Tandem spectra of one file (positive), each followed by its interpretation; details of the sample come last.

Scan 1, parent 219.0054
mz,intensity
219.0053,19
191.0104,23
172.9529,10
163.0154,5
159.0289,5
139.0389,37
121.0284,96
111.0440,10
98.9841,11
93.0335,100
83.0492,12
Losses from the precursor: CO to 191.0104, HPO3 to 139.0389, H3PO4 to 121.0284. Peaks explained: 139.0389 C7H7O3+, 121.0284 C7H5O2+, 93.0335 C6H5O+. C7H8O6P+; most likely C7H7O6P as [M+H]+. No structure assigned. Retention 4.6 min.

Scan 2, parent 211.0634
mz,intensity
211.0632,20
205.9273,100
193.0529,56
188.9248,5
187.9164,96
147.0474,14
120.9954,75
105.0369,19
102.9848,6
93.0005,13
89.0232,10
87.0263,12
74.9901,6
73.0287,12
Losses from the precursor: H2O to 193.0529, CH2O2 + H2O to 147.0474. Main product ions: 193.0529 C7H13O4S+, 120.9954 C3H5O3S+. C7H15O5S+; most likely C7H14O5S as [M+H]+. No structure assigned. Retention 4.5 min.

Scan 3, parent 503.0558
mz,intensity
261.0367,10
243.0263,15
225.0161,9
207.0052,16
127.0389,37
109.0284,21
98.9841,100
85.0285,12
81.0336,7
[M+H]+ of C12H24O17P2; a weak lead is O=P(O)(O)OCC1OC(OC2C(COP(=O)(O)O)OC(O)C(O)C2O)C(O)C(O)C1O or something close to it. Class: Organooxygen compounds. Retention 4.5 min.
Possible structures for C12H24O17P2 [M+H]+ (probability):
- O=P(O)(O)OCC1OC(OC2C(COP(=O)(O)O)OC(O)C(O)C2O)C(O)C(O)C1O, p=0.18
- O=P(O)(O)OCC1OC(OC2OC(COP(=O)(O)O)C(O)C(O)C2O)C(O)C(O)C1O, p=0.10
- O=P(O)(O)OCC1OC(OP(=O)(O)OCC2OC(O)C(O)C(O)C2O)C(O)C(O)C1O, p=0.09
- O=C(COP(=O)(O)OCC(=O)C(O)C(O)C(O)COP(=O)(O)O)C(O)C(O)C(O)CO, p=0.09
- O=P(O)(O)OC1C(O)C(O)C(O)C(O)C1OC1C(O)C(O)C(O)C(O)C1OP(=O)(O)O, p=0.05
- other, p=0.49

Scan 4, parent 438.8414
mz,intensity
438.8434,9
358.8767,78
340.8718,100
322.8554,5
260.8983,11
Reads as inorganic or metal-containing ion. Retention 4.2 min.

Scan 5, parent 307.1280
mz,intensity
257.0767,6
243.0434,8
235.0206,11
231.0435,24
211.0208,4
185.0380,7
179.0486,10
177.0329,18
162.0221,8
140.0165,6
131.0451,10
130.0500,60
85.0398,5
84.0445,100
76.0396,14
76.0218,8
Small ions: 130.0500 C5H8NO3+, 84.0445 C4H6NO+, 76.0396 C2H6NO2+. Candidate ion formulas, none certain: C15H19N2O5+ 0.37. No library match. Retention 3.9 min.

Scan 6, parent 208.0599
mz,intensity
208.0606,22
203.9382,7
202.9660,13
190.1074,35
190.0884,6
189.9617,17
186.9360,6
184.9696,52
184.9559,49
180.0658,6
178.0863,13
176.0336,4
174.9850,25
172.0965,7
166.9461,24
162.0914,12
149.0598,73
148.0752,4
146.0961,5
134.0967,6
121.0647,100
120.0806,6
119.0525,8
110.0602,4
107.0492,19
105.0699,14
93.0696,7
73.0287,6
Best ion formula, uncertain: C10H10NO4+. Another ion of the same compound would help confirm this. Retention 3.8 min.

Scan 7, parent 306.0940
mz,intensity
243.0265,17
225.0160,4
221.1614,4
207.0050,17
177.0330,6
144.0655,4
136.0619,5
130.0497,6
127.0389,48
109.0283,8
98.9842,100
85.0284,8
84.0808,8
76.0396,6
Small ions: 130.0497 C5H8NO3+, 127.0389 C6H7O3+, 109.0283 C6H5O2+, 85.0284 C4H5O2+, 84.0808 C5H10N+, 76.0396 C2H6NO2+. Candidate ion formulas, none certain: C10H21KNO7+ 0.19; C13H17NNaO6+ 0.10. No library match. Retention 4.3 min.

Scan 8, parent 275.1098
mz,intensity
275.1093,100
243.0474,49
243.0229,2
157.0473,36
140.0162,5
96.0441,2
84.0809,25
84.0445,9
Small ions: 84.0809 C5H10N+, 84.0445 C4H6NO+. No confident formula. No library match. Retention 3.9 min.

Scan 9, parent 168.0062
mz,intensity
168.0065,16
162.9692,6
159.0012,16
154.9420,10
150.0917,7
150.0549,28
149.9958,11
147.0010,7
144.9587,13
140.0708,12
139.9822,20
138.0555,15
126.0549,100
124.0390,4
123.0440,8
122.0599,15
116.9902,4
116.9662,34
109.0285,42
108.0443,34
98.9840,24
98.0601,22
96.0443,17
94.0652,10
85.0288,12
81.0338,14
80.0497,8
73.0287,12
Losses from the precursor: H2O to 149.9958. Small ions: 85.0288 C4H5O2+, 73.0287 C3H5O2+. No confident formula. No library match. Retention 4.6 min.

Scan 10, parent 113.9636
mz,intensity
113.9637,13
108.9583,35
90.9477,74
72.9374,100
Reads as iron adduct ion (FeC2H4NO+). Retention 4.0 min.

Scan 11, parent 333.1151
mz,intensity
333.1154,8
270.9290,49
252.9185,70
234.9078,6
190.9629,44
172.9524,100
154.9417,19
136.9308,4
The ion is C12H22NaO9+. This scan alone may not settle the call. Much of the strong signal is not assigned to this ion. Retention 4.0 min.

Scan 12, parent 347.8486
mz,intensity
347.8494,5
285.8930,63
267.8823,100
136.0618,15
Reads as inorganic or metal-containing ion. Retention 4.1 min.

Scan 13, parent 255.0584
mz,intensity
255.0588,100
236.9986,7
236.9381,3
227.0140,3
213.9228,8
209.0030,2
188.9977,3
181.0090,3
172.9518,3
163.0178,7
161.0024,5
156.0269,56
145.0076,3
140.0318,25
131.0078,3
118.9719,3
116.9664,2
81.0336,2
C8H12N2NaO6+; most likely C8H12N2O6 as [M+Na]+. No structure assigned. Class: Carboxylic acids and derivatives. This scan alone may not settle the call. Retention 4.0 min.
Possible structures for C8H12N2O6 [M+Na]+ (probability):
- 5-amino-2-[(2-carboxyacetyl)amino]-5-oxopentanoic acid, NC(=O)CCC(NC(=O)CC(=O)O)C(=O)O (in silico), p=0.19
- other, p=0.81

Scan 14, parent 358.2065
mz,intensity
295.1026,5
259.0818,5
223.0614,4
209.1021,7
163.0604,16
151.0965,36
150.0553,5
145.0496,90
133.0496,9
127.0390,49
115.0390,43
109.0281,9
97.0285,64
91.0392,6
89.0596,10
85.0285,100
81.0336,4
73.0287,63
Small ions: 145.0496 C6H9O4+, 127.0390 C6H7O3+, 115.0390 C5H7O3+, 97.0285 C5H5O2+, 91.0392 C3H7O3+, 89.0596 C4H9O2+, 85.0285 C4H5O2+, 73.0287 C3H5O2+. No confident formula. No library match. Retention 3.8 min.

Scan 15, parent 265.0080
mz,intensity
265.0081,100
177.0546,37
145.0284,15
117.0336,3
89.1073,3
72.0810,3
The ion is C6H11NaO8P+. Another ion of the same compound would help confirm this. Retention 4.5 min.

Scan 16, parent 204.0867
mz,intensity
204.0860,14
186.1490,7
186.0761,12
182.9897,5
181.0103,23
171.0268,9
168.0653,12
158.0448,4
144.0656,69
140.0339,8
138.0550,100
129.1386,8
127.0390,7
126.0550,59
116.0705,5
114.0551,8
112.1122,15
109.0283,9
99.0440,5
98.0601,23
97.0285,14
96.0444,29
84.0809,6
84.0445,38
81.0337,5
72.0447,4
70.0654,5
Losses from the precursor: H2O to 186.0761, 2 H2O to 168.0653, C2H4O2 to 144.0656. Peaks explained: 144.0656 C6H10NO3+, 138.0550 C7H8NO2+, 126.0550 C6H8NO2+, 84.0445 C4H6NO+. [M+H-H2O]+ of C8H15NO6; probably N-acetylglucosamine, CC(=O)NC1C(O)OC(CO)C(O)C1O or a near isomer. Class: Organooxygen compounds. Retention 4.8 min.
Possible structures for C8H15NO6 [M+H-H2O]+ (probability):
- N-acetylglucosamine, CC(=O)NC1C(O)OC(CO)C(O)C1O, p=0.44
- N-Acetyl-D-Mannosamine, CC(=O)NC(C=O)C(O)C(O)C(O)CO, p=0.05
- other, p=0.51

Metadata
Sample origin: Solanum lycopersicum
MS platform: Q Exactive
Preparation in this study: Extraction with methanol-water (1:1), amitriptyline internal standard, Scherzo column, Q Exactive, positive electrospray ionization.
Material: Seedling
Method: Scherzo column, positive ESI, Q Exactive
Extract: methanol-water (1:1)
Time: 48h
Title: Tomato Endophyte Positive Mode
